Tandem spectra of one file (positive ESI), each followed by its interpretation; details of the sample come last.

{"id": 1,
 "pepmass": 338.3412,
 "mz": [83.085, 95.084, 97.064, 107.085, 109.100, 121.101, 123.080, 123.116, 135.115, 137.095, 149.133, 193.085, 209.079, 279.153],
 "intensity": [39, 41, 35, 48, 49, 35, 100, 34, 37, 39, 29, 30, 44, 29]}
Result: Tentative composition C22H44NO+. Elutes at 612 s.

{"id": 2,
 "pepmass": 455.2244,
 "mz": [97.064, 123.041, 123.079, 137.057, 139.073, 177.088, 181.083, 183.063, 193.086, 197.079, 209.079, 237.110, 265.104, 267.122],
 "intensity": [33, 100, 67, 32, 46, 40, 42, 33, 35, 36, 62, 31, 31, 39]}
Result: Likely formula C21H36O9 ([M+Na]+, ion C21H36NaO9+). This scan alone may not settle the call. (p = 0.80). Elutes at 615 s.
Fragment ions: m/z 267.122 C14H19O5+; m/z 265.104 C12H18NaO5+; m/z 193.086 C11H13O3+; m/z 177.088 C9H14NaO2+; m/z 139.073 C6H12NaO2+; m/z 97.064 C6H9O+

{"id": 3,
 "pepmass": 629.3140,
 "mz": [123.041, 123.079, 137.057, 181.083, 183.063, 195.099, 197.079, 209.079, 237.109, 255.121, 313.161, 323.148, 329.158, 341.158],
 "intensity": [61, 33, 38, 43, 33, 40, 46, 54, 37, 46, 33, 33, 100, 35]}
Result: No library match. Tentative formulas, best first: C29H50NaO13+ (92% of fragment height). Elutes at 616 s.

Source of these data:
Organism listed for the study: Homo sapiens
Instrument: maXis
Extract: ethanol
Method: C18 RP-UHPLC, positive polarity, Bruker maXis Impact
Study: CIAO C18-LC-MS/MS Positive Polarity
